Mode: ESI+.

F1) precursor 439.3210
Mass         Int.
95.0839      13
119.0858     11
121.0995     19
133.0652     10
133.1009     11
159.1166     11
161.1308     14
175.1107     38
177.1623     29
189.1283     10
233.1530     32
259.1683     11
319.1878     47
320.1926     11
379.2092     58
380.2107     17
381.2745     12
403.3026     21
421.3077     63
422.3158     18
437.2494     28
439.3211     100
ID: The ion is C29H43O3+. Elutes at 5.7 min.

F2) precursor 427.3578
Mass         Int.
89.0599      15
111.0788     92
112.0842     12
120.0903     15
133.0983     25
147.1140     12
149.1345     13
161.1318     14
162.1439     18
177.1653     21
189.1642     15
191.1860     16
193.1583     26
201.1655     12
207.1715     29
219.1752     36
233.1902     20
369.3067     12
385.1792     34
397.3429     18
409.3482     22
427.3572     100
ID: The ion is C29H47O2+. A better scan would help confirm this. Some main peaks are unassigned, so the spectrum may be mixed. Elutes at 6.0 min.

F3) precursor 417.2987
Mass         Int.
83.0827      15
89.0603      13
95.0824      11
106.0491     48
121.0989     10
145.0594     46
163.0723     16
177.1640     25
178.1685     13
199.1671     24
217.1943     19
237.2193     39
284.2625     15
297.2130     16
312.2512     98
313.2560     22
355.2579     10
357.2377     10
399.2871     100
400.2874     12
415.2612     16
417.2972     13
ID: Likely formula C21H40N2O6 ([M+H]+, ion C21H41N2O6+). A better scan would help confirm this. Elutes at 5.6 min.
Ranked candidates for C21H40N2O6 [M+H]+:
CCCCCCCCCCCCCC(O)CC(=O)NCC(=O)NC(CO)C(=O)O (in silico) (0.12)
CC(C)CCCCCCCCCCC(O)CC(=O)NCC(=O)NC(CO)C(=O)O (in silico) (0.03)
not listed (0.85)
Fragment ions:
m/z 106.0491 C3H8NO3+
m/z 145.0594 C5H9N2O3+
m/z 177.1640 C13H21+
m/z 217.1943 C16H25+
m/z 237.2193 C16H29O+
m/z 312.2512 C18H34NO3+
m/z 355.2579 C19H35N2O4+
m/z 357.2377 C18H33N2O5+
m/z 417.2972 precursor

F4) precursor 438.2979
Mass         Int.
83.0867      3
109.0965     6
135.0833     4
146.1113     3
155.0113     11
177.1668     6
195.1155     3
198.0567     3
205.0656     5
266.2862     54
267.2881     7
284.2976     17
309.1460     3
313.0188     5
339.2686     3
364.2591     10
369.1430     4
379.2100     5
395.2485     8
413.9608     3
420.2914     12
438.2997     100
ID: The ion is C21H45NO6P+. Elutes at 6.0 min.

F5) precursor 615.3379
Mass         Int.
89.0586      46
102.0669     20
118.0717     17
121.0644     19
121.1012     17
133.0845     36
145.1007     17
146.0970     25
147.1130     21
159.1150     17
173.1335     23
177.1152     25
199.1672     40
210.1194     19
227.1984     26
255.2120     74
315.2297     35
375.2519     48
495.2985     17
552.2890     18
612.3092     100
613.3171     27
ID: Best ion formula, uncertain: C31H51O12+. A better scan would help confirm this. Elutes at 6.0 min.

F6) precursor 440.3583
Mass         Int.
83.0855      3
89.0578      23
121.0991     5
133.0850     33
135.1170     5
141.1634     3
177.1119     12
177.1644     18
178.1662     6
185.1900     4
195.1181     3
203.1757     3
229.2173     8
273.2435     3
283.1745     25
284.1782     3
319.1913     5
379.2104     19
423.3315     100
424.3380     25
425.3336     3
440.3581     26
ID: [M+NH4]+ of C22H46O7; a weak lead is CCCCCCCCCCOCCOCCOCCOCCOCCOCCO or something close to it. Class: Organooxygen compounds. Elutes at 5.9 min.
Ranked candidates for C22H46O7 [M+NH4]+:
CCCCCCCCCCOCCOCCOCCOCCOCCOCCO (0.61)
CC(C)CCCCCCCOCCOCCOCCOCCOCCOCCO (0.05)
CCCCCC(CCC)COCCOCCOCCOCCOCCOCCO (0.03)
not listed (0.31)
Fragment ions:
m/z 133.0850 C6H13O3+
m/z 135.1170 C10H15+
m/z 177.1119 C8H17O4+
m/z 177.1644 C13H21+
m/z 185.1900 C12H25O+
m/z 283.1745 C12H27O7+
m/z 423.3315 C22H47O7+
m/z 440.3581 precursor

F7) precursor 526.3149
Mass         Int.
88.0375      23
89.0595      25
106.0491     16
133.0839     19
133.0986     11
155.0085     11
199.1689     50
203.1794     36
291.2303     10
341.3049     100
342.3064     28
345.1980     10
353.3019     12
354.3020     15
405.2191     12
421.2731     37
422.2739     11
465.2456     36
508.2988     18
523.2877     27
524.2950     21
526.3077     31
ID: Probably LPS 18:0, C24H48NO9P, as [M+H]+. Elutes at 6.1 min.
Fragment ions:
m/z 89.0595 C4H9O2+
m/z 106.0491 C3H8NO3+
m/z 199.1689 C12H23O2+
m/z 203.1794 C15H23+
m/z 341.3049 C21H41O3+
m/z 353.3019 C22H41O3+
m/z 508.2988 C24H47NO8P+
m/z 526.3077 precursor

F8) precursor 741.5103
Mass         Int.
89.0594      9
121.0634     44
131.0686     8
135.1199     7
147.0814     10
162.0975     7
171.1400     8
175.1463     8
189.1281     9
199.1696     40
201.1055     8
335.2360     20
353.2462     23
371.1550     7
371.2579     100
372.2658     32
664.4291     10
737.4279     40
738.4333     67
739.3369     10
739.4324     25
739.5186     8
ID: Best ion formula, uncertain: C48H69O6+. A better scan would help confirm this. Elutes at 5.6 min.
Fragment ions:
m/z 189.1281 C13H17O+
m/z 199.1696 C12H23O2+
m/z 335.2360 C24H31O+
m/z 353.2462 C24H33O2+
m/z 371.2579 C24H35O3+
m/z 372.2658 C24H36O3+•

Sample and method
Organism or sample type: Homo sapiens
Mass spectrometer: maXis
Study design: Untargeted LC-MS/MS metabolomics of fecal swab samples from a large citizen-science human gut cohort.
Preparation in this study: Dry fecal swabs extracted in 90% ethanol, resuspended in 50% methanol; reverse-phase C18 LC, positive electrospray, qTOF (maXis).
Material: feces
Clinical group: unhealthy (not otherwise specified)
Extract: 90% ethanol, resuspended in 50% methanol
Dataset: AmericanGut3K dataset
MassIVE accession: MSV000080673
